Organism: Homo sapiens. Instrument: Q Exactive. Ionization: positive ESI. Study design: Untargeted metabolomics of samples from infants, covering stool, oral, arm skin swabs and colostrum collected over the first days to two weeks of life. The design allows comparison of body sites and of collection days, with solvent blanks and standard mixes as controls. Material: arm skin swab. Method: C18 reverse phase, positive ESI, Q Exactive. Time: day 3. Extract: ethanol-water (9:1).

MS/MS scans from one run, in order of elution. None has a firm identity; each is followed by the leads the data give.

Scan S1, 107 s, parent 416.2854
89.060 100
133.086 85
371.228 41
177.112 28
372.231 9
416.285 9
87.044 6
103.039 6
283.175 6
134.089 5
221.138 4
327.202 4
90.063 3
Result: C18H42NO9+; most likely C18H38O9 as [M+NH4]+. No structure assigned. Class: Organooxygen compounds.
Assigned peaks: 87.044 C4H7O2+; 89.060 C4H9O2+; 103.039 C4H7O3+; 133.086 C6H13O3+; 177.112 C8H17O4+; 221.138 C10H21O5+; 283.175 C12H27O7+; 371.228 C16H35O9+ loss of C2H7N; 416.285 C18H42NO9+ (precursor)
Structure candidates for C18H38O9 [M+NH4]+, most likely first: 41% 3,6,9,12,15,18,21,24-octaoxahexacosan-1-ol, CCOCCOCCOCCOCCOCCOCCOCCOCCO; 59% other

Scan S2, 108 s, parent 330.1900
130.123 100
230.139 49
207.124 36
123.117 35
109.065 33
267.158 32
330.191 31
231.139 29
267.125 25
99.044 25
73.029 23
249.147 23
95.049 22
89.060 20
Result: Best ion formula, uncertain: C16H28NO6+. This scan alone may not settle the call.
Assigned peaks: 73.029 C3H5O2+; 89.060 C4H9O2+; 95.049 C6H7O+; 99.044 C5H7O2+; 109.065 C7H9O+; 123.117 C9H15+; 230.139 C11H20NO4+; 330.191 C16H28NO6+ (precursor)

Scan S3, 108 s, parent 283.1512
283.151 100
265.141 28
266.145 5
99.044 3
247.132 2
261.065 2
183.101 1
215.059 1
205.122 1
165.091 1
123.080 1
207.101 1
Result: C13H24NaO5+; most likely C13H24O5 as [M+Na]+. No structure assigned.
Assigned peaks: 99.044 C5H7O2+; 183.101 C10H15O3+; 205.122 C13H17O2+ loss of H7NaO3; 265.141 C13H22NaO4+ loss of H2O; 283.151 C13H24NaO5+ (precursor)

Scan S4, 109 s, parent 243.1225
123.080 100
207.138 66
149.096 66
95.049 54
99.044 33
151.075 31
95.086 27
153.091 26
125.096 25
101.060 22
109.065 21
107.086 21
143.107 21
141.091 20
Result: C12H19O5+; most likely C12H18O5 as [M+H]+. No structure assigned.
Assigned peaks: 95.049 C6H7O+; 95.086 C7H11+; 99.044 C5H7O2+; 101.060 C5H9O2+; 107.086 C8H11+; 109.065 C7H9O+; 123.080 C8H11O+; 125.096 C8H13O+; 141.091 C8H13O2+; 143.107 C8H15O2+; 149.096 C10H13O+ loss of C2H6O4; 151.075 C9H11O2+ loss of C3H8O3; 153.091 C9H13O2+ loss of C3H6O3

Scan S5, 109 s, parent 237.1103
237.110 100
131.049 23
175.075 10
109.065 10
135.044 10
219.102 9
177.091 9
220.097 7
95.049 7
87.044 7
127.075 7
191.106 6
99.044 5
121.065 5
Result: C11H18NaO4+; most likely C11H18O4 as [M+Na]+. No structure assigned. Another ion of the same compound would help confirm this.
Assigned peaks: 87.044 C4H7O2+; 95.049 C6H7O+; 99.044 C5H7O2+; 109.065 C7H9O+; 121.065 C8H9O+; 127.075 C7H11O2+; 131.049 C9H7O+; 135.044 C8H7O2+; 177.091 C11H13O2+ loss of H5NaO2; 237.110 C11H18NaO4+ (precursor)

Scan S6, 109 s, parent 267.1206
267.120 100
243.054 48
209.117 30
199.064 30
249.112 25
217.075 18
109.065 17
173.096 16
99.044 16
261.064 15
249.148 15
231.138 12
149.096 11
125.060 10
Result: Best ion formula, uncertain: C12H20NaO5+. This scan alone may not settle the call.

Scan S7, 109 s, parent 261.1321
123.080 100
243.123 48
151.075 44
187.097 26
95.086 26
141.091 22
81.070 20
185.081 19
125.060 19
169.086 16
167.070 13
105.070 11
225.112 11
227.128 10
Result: C12H21O6+; most likely C12H20O6 as [M+H]+. No structure assigned.
Assigned peaks: 81.070 C6H9+; 95.086 C7H11+; 105.070 C8H9+; 123.080 C8H11O+; 125.060 C7H9O2+; 141.091 C8H13O2+; 151.075 C9H11O2+; 167.070 C9H11O3+ loss of C3H10O3; 169.086 C9H13O3+ loss of C3H8O3; 185.081 C9H13O4+ loss of C3H8O2; 187.097 C9H15O4+ loss of C3H6O2; 225.112 C12H17O4+ loss of 2 H2O; 243.123 C12H19O5+ loss of H2O

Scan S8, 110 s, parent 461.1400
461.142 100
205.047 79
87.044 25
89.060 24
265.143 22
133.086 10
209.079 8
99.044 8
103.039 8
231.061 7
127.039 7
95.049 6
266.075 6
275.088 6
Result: Tentative formulas, best first: C21H26NaO10+ 0.10; C21H24F3O8+ 0.08. Low-mass fragments fit 133.086 C6H13O3+, 127.039 C6H7O3+, 103.039 C4H7O3+, 99.044 C5H7O2+, 95.049 C6H7O+, 89.060 C4H9O2+, 87.044 C4H7O2+. Possible markers: 89.060 (polyethylene glycol unit).
